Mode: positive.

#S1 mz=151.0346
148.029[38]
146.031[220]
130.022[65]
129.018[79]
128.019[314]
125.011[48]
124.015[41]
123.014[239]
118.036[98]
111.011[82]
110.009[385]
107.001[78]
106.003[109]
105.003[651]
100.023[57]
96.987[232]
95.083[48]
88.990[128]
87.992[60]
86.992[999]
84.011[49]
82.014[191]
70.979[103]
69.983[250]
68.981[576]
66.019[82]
Probably not a sample metabolite as such: magnesium adduct ion, MgC5H7N2O2+. Eluted at 12 s.

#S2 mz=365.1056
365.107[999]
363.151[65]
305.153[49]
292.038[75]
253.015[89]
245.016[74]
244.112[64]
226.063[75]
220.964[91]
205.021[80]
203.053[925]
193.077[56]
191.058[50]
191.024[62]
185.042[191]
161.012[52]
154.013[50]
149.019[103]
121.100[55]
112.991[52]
Losses from the precursor: C6H10O5 to 203.053, C6H12O6 to 185.042. Low-mass fragments fit 154.013 C6H4NO4+, 121.100 C9H13+. No confident formula. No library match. Eluted at 15 s.

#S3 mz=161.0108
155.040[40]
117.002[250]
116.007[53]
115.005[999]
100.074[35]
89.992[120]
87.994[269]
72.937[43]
Tentative composition C6H6KN2O+. Another ion of the same compound would help confirm this. Eluted at 23 s.

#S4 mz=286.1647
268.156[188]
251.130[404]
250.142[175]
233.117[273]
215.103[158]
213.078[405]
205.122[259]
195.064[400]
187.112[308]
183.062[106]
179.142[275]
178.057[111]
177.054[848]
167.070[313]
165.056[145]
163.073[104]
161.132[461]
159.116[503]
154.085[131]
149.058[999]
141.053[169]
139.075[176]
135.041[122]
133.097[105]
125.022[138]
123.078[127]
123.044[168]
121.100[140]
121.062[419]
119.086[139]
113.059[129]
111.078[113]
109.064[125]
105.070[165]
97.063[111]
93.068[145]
Losses from the precursor: 2 H2O to 250.142. Low-mass fragments fit 133.097 C5H13N2O2+, 121.100 C9H13+, 113.059 C6H9O2+, 105.070 C8H9+. No confident formula. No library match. Eluted at 91 s.

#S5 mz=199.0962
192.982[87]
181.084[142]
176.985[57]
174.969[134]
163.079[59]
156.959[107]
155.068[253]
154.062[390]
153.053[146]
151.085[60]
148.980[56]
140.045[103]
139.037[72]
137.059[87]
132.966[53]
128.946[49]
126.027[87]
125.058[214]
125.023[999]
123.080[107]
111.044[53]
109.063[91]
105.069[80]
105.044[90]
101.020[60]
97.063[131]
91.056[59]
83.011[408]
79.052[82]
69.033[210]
Tentative composition C10H15O4+. Another ion of the same compound would help confirm this. Eluted at 142 s.
Peaks: 69.033 C4H5O+; 97.063 C6H9O+; 105.069 C8H9+ (loss of C2H6O4); 111.044 C6H7O2+ (loss of C4H8O2); 125.023 C6H5O3+ (loss of C4H10O); 137.059 C8H9O2+ (loss of C2H6O2); 153.053 C8H9O3+ (loss of C2H6O); 154.062 C8H10O3+•; 181.084 C10H13O3+ (loss of H2O)

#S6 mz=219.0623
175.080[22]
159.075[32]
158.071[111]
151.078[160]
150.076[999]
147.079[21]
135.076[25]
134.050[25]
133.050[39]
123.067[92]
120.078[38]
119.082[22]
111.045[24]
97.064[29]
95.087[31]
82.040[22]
Tentative composition C10H12NaO4+. Another ion of the same compound would help confirm this. Much of the strong signal is not assigned to this ion. Eluted at 148 s.

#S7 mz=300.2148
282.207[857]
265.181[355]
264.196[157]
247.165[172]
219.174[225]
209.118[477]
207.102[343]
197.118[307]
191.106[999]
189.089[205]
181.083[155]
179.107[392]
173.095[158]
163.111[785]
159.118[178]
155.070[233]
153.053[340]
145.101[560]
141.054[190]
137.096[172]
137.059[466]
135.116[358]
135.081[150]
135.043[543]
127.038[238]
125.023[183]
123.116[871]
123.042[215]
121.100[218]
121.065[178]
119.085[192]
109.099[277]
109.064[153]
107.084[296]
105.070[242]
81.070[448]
Low-mass fragments fit 155.070 C8H11O3+, 141.054 C7H9O3+, 137.096 C9H13O+, 135.116 C10H15+, 127.038 C6H7O3+, 123.116 C9H15+, 121.100 C9H13+, 107.084 C8H11+, 81.070 C6H9+. No confident formula. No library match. Eluted at 162 s.

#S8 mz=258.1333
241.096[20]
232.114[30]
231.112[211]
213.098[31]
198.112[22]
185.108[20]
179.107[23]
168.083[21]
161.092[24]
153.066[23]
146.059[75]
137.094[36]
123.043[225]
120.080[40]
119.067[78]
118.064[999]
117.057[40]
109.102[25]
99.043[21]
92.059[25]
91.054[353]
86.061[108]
Tentative composition C12H20NO5+. Eluted at 167 s.
Peaks: 86.061 C4H8NO+; 91.054 C7H7+; 118.064 C8H8N+; 120.080 C8H10N+; 146.059 C9H8NO+

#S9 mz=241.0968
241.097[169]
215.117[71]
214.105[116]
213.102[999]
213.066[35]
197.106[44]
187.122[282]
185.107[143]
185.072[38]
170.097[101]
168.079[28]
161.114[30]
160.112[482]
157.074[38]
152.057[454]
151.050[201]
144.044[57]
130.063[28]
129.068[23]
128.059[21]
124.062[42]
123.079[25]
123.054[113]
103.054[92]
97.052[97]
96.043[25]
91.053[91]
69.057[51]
Tentative composition C14H13N2O2+. Eluted at 169 s.
Peaks: 91.053 C7H7+; 103.054 C8H7+; 144.044 C9H6NO+ (loss of C5H7NO); 151.050 C7H7N2O2+ (loss of C7H6); 152.057 C7H8N2O2+•; 185.107 C12H13N2+ (loss of C2O2); 197.106 C13H13N2+ (loss of CO2); 213.102 C13H13N2O+ (loss of CO); 241.097 C14H13N2O2+ precursor

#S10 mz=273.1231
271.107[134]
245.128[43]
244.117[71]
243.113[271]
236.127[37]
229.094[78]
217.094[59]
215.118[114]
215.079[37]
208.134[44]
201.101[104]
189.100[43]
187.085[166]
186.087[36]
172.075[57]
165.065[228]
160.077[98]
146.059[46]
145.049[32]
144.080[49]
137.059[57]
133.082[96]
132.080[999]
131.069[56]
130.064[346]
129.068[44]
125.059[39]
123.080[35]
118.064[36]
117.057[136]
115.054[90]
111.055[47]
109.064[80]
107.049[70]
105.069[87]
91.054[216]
Ion C15H17N2O3+, likely [M+H]+ of C15H16N2O3; structure open. Eluted at 180 s.
Peaks: 91.054 C7H7+; 105.069 C8H9+; 107.049 C7H7O+; 109.064 C7H9O+; 111.055 C5H7N2O+; 115.054 C9H7+; 117.057 C8H7N+•; 130.064 C9H8N+; 132.080 C9H10N+; 137.059 C8H9O2+; 144.080 C10H10N+; 146.059 C9H8NO+; 165.065 C8H9N2O2+; 172.075 C11H10NO+; 187.085 C11H11N2O+ (loss of C4H6O2); 201.101 C12H13N2O+ (loss of C3H4O2); 215.118 C13H15N2O+ (loss of C2H2O2); 243.113 C14H15N2O2+ (loss of CH2O); 245.128 C14H17N2O2+ (loss of CO)

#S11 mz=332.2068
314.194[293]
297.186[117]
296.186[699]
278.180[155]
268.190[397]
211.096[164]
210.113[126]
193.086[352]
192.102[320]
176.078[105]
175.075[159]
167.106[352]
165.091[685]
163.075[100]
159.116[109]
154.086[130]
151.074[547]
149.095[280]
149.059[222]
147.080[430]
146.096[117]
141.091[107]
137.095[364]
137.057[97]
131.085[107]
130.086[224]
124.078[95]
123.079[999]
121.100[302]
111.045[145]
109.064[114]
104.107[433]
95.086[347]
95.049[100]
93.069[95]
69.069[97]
Tentative composition C16H30NO6+. Eluted at 180 s.
Peaks: 69.069 C5H9+; 93.069 C7H9+; 95.049 C6H7O+; 109.064 C7H9O+; 121.100 C9H13+; 131.085 C10H11+; 137.095 C9H13O+; 141.091 C8H13O2+; 147.080 C10H11O+; 149.059 C9H9O2+; 149.095 C10H13O+; 151.074 C9H11O2+; 154.086 C8H12NO2+; 159.116 C12H15+; 163.075 C10H11O2+; 165.091 C10H13O2+; 167.106 C10H15O2+; 175.075 C11H11O2+; 268.190 C15H26NO3+ (loss of CH2O2 + H2O); 314.194 C16H28NO5+ (loss of H2O)

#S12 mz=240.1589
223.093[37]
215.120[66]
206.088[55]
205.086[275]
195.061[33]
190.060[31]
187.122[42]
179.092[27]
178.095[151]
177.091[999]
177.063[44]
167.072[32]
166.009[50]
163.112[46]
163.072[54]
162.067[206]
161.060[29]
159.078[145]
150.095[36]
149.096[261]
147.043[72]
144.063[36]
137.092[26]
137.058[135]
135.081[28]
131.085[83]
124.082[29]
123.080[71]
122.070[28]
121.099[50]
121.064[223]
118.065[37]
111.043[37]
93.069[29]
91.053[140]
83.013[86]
Tentative composition C13H22NO3+. Eluted at 180 s.

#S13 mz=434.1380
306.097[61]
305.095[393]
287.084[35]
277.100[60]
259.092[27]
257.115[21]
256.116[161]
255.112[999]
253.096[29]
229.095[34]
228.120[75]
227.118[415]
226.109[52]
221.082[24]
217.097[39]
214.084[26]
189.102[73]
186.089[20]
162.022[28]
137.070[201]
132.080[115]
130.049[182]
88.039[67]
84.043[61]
Ion C20H24N3O6S+, likely [M+H]+ of C20H23N3O6S; structure open. Eluted at 182 s.
Peaks: 84.043 C4H6NO+; 88.039 C3H6NO2+; 130.049 C5H8NO3+; 132.080 C9H10N+; 137.070 C7H9N2O+; 189.102 C11H13N2O+; 227.118 C14H15N2O+; 277.100 C14H17N2O2S+; 305.095 C15H17N2O3S+

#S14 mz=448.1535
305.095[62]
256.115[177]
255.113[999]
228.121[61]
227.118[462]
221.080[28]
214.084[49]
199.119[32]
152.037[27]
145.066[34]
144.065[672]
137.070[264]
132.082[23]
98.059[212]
Formula candidates: C21H26N3O6S+ (score 0.75, explains 93%). Top candidate: [M+H]+ of C21H25N3O6S. If C21H26N3O6S+: assigned ions: 305.095 C15H17N2O3S+, 227.118 C14H15N2O+, 214.084 C5H16N3O4S+, 144.065 C6H10NO3+, 137.070 C7H9N2O+, 98.059 C5H8NO+. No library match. Eluted at 184 s.

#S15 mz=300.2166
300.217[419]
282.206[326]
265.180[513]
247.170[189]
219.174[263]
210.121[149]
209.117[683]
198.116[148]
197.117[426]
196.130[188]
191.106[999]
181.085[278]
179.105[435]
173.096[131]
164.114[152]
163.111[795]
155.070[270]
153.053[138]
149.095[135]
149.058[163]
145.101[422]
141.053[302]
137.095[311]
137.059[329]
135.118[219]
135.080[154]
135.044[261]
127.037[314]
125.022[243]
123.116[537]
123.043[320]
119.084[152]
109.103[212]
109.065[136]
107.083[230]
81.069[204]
Low-mass fragments fit 155.070 C8H11O3+, 137.095 C9H13O+, 123.116 C9H15+, 109.065 C7H9O+, 81.069 C6H9+. No confident formula. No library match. Eluted at 185 s.

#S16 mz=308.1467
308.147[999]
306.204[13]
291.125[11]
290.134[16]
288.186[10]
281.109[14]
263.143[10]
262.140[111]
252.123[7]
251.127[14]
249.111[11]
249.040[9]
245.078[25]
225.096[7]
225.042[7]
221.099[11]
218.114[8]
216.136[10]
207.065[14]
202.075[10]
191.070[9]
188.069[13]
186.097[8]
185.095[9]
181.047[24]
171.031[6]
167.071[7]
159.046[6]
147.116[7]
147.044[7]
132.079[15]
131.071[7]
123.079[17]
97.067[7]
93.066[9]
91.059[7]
Tentative composition C14H23NNaO5+. Eluted at 191 s.
Peaks: 132.079 C9H10N+; 147.044 C9H7O2+; 147.116 C11H15+; 185.095 C13H13O+; 188.069 C11H10NO2+; 191.070 C11H11O3+; 207.065 C11H11O4+; 216.136 C14H18NO+ (loss of H5NaO4); 218.114 C11H17NNaO2+ (loss of C3H6O3); 249.111 C14H17O4+ (loss of H6NNaO); 251.127 C14H19O4+ (loss of H4NNaO); 262.140 C13H21NNaO3+ (loss of CH2O2); 290.134 C14H21NNaO4+ (loss of H2O); 308.147 C14H23NNaO5+ precursor

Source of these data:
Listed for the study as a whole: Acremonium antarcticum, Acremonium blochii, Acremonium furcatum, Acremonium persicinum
Acquired on: impact HD
Preparation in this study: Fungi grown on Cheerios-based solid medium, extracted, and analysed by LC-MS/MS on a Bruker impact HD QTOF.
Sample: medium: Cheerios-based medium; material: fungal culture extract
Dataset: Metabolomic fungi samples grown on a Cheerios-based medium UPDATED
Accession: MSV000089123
